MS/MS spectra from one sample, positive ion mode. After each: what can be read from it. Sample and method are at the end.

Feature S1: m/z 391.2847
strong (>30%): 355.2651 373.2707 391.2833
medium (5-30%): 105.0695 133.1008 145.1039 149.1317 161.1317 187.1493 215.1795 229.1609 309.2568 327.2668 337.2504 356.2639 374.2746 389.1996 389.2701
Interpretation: Composition C24H39O4+; not identified further. This scan alone may not settle the call. RT = 4.8 min

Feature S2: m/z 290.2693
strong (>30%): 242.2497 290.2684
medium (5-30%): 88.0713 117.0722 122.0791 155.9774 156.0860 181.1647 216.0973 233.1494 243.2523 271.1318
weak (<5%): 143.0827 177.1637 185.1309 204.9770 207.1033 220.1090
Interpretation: Composition C16H36NO3+; not identified further. This scan alone may not settle the call. RT = 4.8 min

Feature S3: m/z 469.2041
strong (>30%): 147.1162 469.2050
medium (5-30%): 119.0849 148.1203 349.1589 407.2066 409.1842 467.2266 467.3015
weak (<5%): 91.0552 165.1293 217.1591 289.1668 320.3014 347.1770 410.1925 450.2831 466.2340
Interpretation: Best ion formula, uncertain: C21H34NaO10+. RT = 4.8 min

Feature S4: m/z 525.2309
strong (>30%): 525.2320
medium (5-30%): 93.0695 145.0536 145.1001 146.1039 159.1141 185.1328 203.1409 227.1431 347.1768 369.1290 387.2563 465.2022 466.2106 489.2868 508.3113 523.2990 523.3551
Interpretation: Best ion formula, uncertain: C24H38NaO11+. This scan alone may not settle the call. RT = 4.8 min

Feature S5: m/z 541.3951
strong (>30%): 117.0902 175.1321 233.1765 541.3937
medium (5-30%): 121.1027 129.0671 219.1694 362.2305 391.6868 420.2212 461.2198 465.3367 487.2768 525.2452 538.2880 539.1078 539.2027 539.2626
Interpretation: Composition C27H57O10+; not identified further. This scan alone may not settle the call. RT = 4.7 min

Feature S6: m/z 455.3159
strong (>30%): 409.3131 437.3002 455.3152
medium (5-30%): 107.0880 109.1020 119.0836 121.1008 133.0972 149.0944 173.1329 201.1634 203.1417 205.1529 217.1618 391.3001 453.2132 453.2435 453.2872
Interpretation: Best ion formula, uncertain: C29H43O4+. RT = 4.9 min

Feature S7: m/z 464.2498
strong (>30%): 147.1174 [C11H15+] 387.2019 [C19H31O8+ (loss of C2H7NO2)]
medium (5-30%): 91.0521 105.0713 119.0857 [C9H11+] 123.1135 148.1171 158.0952 [C11H12N+] 165.1249 207.1339 325.1876 [C17H27NO5+•] 327.1739 345.1682 [C20H25O5+ (loss of CH13NO5)] 385.2191 388.2113 405.1879 407.2040 462.2103
Interpretation: Best ion formula, uncertain: C21H38NO10+. This scan alone may not settle the call. RT = 4.8 min

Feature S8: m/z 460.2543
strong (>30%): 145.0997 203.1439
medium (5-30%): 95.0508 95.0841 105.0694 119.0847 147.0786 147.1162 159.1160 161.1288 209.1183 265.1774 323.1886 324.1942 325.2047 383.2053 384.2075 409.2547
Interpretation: Best ion formula, uncertain: C22H38NO9+. RT = 4.8 min

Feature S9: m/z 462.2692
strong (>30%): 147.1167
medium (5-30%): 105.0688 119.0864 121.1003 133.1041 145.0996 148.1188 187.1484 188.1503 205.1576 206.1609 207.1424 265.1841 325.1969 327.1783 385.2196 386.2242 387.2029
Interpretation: Composition C22H40NO9+; not identified further. This scan alone may not settle the call. RT = 4.9 min

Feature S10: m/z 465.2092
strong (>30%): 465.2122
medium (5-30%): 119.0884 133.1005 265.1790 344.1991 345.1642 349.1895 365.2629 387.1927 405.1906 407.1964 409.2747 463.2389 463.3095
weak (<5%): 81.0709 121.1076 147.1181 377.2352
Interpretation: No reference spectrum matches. Formula: undetermined. Low-mass fragments fit 133.1005 C10H13+. RT = 4.8 min

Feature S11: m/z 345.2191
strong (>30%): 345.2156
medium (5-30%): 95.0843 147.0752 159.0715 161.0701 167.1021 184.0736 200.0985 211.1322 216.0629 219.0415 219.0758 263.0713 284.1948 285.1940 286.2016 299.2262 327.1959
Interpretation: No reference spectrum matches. Formula: undetermined. RT = 4.8 min

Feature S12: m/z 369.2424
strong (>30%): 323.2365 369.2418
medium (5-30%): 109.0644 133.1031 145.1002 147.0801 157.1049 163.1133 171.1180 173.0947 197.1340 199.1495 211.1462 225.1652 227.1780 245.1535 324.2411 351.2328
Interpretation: Composition C24H33O3+; not identified further. RT = 4.7 min

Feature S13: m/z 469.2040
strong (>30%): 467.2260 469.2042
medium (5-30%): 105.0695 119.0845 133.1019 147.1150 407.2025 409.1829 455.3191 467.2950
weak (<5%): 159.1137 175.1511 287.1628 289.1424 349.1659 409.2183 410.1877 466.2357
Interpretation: Best ion formula, uncertain: C21H34NaO10+. This scan alone may not settle the call. RT = 4.9 min

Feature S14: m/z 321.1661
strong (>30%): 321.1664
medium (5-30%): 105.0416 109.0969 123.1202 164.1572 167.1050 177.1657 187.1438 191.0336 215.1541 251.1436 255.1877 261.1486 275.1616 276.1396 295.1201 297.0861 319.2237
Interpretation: Best ion formula, uncertain: C16H26NaO5+. This scan alone may not settle the call. RT = 4.8 min

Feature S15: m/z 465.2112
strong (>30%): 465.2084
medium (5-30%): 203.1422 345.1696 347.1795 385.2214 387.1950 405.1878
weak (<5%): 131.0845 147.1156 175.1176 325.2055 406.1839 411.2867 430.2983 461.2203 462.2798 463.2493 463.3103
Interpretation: Best ion formula, uncertain: C22H34NaO9+. This scan alone may not settle the call. RT = 4.8 min

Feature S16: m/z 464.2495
strong (>30%): 147.1173 [C11H15+] 387.2012 [C19H31O8+ (loss of C2H7NO2)]
medium (5-30%): 105.0689 [C8H9+] 117.0705 [C9H9+] 119.0837 145.0990 148.1184 187.1477 [C14H19+] 205.1591 [C14H21O+] 207.1389 265.1773 325.2069 385.2205 [C20H33O7+ (loss of CH5NO3)]
weak (<5%): 131.0825 327.1781 388.1995 407.2041 429.2985
Interpretation: Best ion formula, uncertain: C21H38NO10+. This scan alone may not settle the call. RT = 4.9 min

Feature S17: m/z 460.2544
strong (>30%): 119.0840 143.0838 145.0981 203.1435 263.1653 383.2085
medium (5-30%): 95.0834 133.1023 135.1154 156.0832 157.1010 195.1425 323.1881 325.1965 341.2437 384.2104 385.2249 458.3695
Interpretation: Best ion formula, uncertain: C22H38NO9+. RT = 4.8 min

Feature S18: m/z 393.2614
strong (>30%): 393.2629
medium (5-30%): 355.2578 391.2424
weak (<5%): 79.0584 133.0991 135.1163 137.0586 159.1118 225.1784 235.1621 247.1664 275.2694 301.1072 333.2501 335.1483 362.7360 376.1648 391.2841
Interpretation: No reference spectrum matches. Formula: undetermined. Low-mass fragments fit 135.1163 C10H15+. RT = 4.8 min

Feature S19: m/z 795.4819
strong (>30%): 409.2349 [C24H34NaO4+]
medium (5-30%): 369.2431 [C24H33O3+] 387.2533 [C24H35O4+] 388.2564 410.2386 411.2404
weak (<5%): 323.2344 351.2295 370.2484 389.2587 795.4800 [precursor]
Interpretation: Best ion formula, uncertain: C48H68NaO8+. Class: Steroids and steroid derivatives. RT = 4.7 min

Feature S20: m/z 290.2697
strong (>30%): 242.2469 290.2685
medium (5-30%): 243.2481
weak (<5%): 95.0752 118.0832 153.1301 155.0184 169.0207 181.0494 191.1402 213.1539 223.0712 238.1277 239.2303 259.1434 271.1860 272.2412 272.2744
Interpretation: Composition C16H36NO3+; not identified further. This scan alone may not settle the call. RT = 4.9 min

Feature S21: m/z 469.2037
strong (>30%): 469.2045 [precursor]
medium (5-30%): 105.0690 [C8H9+] 147.1167 [C11H15+] 347.1805 349.1622 [C17H26NaO6+ (loss of C4H8O4)] 409.1825 [C19H30NaO8+ (loss of C2H4O2)] 467.2261 467.2971
weak (<5%): 91.0540 [C7H7+] 119.0845 [C9H11+] 131.0862 [C10H11+] 144.0828 148.1178 149.1250 161.1308 410.1870 455.3082 466.2574
Interpretation: Best ion formula, uncertain: C21H34NaO10+. RT = 4.9 min

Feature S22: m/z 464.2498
strong (>30%): 147.1161 [C11H15+] 387.2009 [C19H31O8+ (loss of C2H7NO2)]
medium (5-30%): 81.0699 [C6H9+] 91.0541 [C7H7+] 105.0691 [C8H9+] 119.0842 145.0988 148.1204 207.1375 [C13H19O2+] 385.2192 464.2516 [precursor]
weak (<5%): 118.0792 163.1539 207.1697 267.1652 325.1977 386.2216 461.2955
Interpretation: Best ion formula, uncertain: C21H38NO10+. RT = 4.8 min

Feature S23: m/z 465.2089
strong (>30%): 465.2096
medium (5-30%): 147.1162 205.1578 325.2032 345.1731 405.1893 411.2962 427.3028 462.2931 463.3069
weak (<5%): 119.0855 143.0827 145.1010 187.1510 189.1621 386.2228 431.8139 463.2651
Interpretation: Best ion formula, uncertain: C22H34NaO9+. RT = 4.8 min

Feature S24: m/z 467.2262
strong (>30%): 147.1168 [C11H15+] 467.2250 [precursor]
medium (5-30%): 81.0688 [C6H9+] 91.0521 105.0678 119.0843 145.1039 148.1206 161.1329 [C12H17+] 207.1403 287.1602 327.1836 347.1847 [C20H27O5+ (loss of C2H9NaO4)] 349.1654 387.2045 407.2024 [C20H32NaO7+ (loss of C2H4O2)] 409.1860 465.2582
Interpretation: Best ion formula, uncertain: C22H36NaO9+. This scan alone may not settle the call. RT = 4.9 min

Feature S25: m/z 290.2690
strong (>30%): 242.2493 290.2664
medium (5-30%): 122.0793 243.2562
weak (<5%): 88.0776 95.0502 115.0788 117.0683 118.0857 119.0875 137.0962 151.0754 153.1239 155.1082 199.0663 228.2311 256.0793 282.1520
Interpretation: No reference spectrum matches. Formula: undetermined. Low-mass fragments fit 118.0857 C5H12NO2+. RT = 4.9 min

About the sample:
Species: Homo sapiens
MS platform: maXis
Study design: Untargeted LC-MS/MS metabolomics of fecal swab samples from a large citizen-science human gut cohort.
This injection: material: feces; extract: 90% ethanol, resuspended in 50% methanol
Title: AmericanGut3K dataset
